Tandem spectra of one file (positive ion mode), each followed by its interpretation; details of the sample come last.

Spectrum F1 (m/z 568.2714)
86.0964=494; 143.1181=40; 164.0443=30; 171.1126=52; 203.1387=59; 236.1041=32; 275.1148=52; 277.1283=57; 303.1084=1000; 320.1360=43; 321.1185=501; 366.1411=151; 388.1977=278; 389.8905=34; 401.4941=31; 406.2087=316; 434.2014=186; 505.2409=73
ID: Small ions: 171.1126 C8H15N2O2+, 86.0964 C5H12N+. Often a marker: 86.0964 (leucine or isoleucine immonium); isomers are possible. RT = 9.7 min

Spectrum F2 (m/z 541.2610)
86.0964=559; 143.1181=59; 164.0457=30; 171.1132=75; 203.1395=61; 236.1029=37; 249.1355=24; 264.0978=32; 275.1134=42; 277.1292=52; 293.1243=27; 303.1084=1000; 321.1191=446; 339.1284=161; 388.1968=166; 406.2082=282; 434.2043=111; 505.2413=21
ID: Small ions: 171.1132 C8H15N2O2+, 143.1181 C7H15N2O+, 86.0964 C5H12N+. Often a marker: 86.0964 (leucine or isoleucine immonium); isomers are possible. Tentative formulas, best first: C23H37N6O9+, score 0.18. RT = 9.8 min

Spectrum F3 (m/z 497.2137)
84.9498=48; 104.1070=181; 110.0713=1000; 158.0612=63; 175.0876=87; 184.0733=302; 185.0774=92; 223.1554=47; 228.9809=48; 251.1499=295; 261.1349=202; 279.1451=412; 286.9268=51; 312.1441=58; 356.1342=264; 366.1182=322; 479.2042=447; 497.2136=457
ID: Neutral losses: H2O to 479.2042. Small ions: 110.0713 C5H8N3+, 104.1070 C5H14NO+. Often a marker: 110.0713 (histidine immonium), 104.1070 (choline); isomers are possible. RT = 10.0 min

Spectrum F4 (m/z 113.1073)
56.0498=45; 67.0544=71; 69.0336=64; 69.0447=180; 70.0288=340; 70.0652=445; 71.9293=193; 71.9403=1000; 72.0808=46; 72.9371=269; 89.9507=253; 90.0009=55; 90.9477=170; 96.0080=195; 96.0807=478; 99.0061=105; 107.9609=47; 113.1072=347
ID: Tentative composition C6H13N2+. RT = 10.1 min

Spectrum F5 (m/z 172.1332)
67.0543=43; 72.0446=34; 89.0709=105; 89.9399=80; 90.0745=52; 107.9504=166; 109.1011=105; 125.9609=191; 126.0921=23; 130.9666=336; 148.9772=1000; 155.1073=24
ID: Composition C9H18NO2+; not identified further. Much of the strong signal is not assigned to this ion. RT = 10.3 min

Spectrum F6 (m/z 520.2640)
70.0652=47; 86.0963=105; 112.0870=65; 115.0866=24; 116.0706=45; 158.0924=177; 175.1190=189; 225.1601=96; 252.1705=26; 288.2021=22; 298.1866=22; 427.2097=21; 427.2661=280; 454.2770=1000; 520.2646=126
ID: Small ions: 158.0924 C6H12N3O2+, 112.0870 C5H10N3+, 86.0963 C5H12N+. RT = 10.5 min

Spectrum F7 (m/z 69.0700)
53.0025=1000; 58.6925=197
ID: Tentative composition C5H9+. A better scan would help confirm this. RT = 10.5 min

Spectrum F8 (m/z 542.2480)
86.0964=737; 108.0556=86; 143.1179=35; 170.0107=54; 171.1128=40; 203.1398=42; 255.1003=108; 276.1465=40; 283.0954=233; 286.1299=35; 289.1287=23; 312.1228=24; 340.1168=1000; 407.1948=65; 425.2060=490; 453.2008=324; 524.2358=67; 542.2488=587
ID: Small ions: 108.0556 C5H6N3+, 86.0964 C5H12N+. Often a marker: 86.0964 (leucine or isoleucine immonium); isomers are possible. Tentative formulas, best first: C28H36N3O8+, score 0.10. RT = 10.6 min

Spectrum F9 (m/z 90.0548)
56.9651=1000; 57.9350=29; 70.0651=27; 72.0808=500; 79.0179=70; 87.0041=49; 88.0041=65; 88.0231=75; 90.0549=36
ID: Composition C3H8NO2+; not identified further. Much of the strong signal is not assigned to this ion. RT = 10.6 min

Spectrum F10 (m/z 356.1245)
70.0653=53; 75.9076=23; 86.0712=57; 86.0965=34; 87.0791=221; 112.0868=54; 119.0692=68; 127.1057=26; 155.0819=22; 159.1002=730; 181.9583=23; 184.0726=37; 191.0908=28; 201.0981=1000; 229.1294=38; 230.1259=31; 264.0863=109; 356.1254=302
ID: Small ions: 112.0868 C5H10N3+, 86.0712 C3H8N3+, 70.0653 C4H8N+. RT = 10.6 min

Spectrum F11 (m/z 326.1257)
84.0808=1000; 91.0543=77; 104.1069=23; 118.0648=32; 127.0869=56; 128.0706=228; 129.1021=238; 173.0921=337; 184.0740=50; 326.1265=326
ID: Small ions: 173.0921 C7H13N2O3+, 129.1021 C6H13N2O+, 128.0706 C6H10NO2+, 127.0869 C6H11N2O+, 91.0543 C7H7+, 84.0808 C5H10N+. Often a marker: 84.0808 (lysine or pipecolate immonium); isomers are possible. Tentative formulas, best first: C15H21ClN3O3+, score 0.16; C14H21N3O4P+, score 0.11. RT = 10.8 min

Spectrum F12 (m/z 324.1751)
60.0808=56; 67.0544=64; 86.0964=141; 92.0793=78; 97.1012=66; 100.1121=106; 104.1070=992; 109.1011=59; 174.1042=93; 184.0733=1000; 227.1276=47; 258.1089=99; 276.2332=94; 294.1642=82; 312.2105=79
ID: Small ions: 109.1011 C8H13+, 104.1070 C5H14NO+, 100.1121 C6H14N+, 97.1012 C7H13+, 86.0964 C5H12N+, 67.0544 C5H7+, 60.0808 C3H10N+. Often a marker: 104.1070 (choline); isomers are possible. RT = 10.8 min

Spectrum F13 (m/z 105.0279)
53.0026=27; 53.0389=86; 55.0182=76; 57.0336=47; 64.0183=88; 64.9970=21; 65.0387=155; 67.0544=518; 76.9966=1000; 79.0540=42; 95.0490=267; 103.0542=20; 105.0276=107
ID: Neutral losses: C2H4 to 76.9966. RT = 10.9 min

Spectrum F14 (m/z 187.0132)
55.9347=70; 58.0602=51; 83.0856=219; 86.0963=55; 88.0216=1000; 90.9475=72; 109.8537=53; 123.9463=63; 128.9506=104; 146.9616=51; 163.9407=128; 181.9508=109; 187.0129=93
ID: Unassigned. RT = 10.9 min

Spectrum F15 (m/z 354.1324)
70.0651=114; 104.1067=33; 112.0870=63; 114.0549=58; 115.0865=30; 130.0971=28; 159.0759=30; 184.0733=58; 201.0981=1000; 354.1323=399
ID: Small ions: 114.0549 C5H8NO2+, 112.0870 C5H10N3+, 70.0651 C4H8N+. Tentative formulas, best first: C15H21ClN5O3+, score 0.13. RT = 10.9 min

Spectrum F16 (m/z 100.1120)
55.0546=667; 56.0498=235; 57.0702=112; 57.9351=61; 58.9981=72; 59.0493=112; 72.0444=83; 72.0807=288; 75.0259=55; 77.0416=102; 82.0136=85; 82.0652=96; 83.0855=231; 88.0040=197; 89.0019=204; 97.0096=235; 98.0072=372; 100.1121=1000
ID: C6H14N+; most likely C6H13N as [M+H]+. No structure assigned. RT = 11.0 min

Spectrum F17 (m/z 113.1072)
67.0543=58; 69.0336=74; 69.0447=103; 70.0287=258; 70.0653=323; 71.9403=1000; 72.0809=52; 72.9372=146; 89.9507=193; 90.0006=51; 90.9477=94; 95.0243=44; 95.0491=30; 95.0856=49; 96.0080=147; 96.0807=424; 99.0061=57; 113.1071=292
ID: Tentative composition C6H13N2+. RT = 11.1 min

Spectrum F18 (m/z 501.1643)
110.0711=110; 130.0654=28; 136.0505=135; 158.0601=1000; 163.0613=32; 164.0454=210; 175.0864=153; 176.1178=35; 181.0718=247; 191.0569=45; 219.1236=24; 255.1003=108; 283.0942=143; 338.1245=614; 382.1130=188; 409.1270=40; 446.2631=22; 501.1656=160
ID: Small ions: 110.0711 C5H8N3+. Tentative formulas, best first: C20H29N4O9S+, score 0.10. RT = 11.1 min

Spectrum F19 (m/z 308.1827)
53.0262=42; 76.9524=50; 104.1074=103 C5H14NO+; 107.0107=70 C4H4NaO2+; 125.1057=57; 184.0737=172 C9H12O4+•; 249.1095=1000 C12H18NaO4+; 308.1838=156 precursor
ID: Likely the lipid CAR 8:1 (C15H27NO4, [M+Na]+). RT = 11.1 min

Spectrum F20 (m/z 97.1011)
53.0389=35; 55.0182=27; 55.0545=1000 C4H7+; 55.9347=233; 56.0498=62; 56.9651=73; 69.0336=53; 69.0701=71 C5H9+; 71.0129=22; 72.9376=21; 79.0543=22; 87.8963=21; 97.1010=45 precursor
ID: Composition C7H13+; not identified further. A better scan would help confirm this. RT = 11.1 min

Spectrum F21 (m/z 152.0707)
54.0001=24; 110.0601=653 C6H8NO+; 124.0757=38 C7H10NO+; 129.0204=41; 134.0599=45 C8H8NO+; 143.8534=30; 152.0707=1000 precursor
ID: Likely Acetaminophen, CC(=O)Nc1ccc(O)cc1 (C8H9NO2, [M+H]+). RT = 11.4 min.
Chance of each structure for C8H9NO2 [M+H]+: Acetaminophen, CC(=O)Nc1ccc(O)cc1, p=71%; not listed, p=29%

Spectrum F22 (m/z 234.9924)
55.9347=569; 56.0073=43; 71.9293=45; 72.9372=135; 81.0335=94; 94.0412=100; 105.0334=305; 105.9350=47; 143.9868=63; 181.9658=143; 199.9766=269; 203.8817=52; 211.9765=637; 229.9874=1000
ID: Reads as inorganic or metal-containing ion. RT = 11.4 min

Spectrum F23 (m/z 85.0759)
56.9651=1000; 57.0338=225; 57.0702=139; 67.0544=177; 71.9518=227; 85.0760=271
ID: Tentative composition C4H9N2+. RT = 11.6 min

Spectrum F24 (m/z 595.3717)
86.0963=103 C5H12N+; 92.0777=28; 92.0827=31; 104.1070=1000 C5H14NO+; 184.0734=837 C5H15NO4P+; 335.2561=48; 394.2945=124 C23H40NO4+; 518.2859=264 C25H45NO8P+; 559.3511=39; 577.3615=380 C28H54N2O8P+; 595.3727=270 precursor
ID: Tentative composition C28H56N2O9P+. This ion alone may not settle the call. RT = 11.7 min

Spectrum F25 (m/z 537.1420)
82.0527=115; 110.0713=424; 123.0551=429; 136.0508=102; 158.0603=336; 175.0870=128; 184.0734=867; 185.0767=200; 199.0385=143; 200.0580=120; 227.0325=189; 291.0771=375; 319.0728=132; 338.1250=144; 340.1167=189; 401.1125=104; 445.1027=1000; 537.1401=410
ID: Small ions: 123.0551 C6H7N2O+, 110.0713 C5H8N3+. Often a marker: 110.0713 (histidine immonium); isomers are possible. RT = 11.7 min

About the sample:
Species: Homo sapiens
Preparation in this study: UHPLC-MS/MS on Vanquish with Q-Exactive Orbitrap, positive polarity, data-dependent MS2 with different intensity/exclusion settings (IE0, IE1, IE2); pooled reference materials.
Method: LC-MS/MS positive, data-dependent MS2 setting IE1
Material: plasma
Study: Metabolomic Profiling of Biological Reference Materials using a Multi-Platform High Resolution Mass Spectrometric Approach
Keywords: Metabolomics, Biofluid
Repository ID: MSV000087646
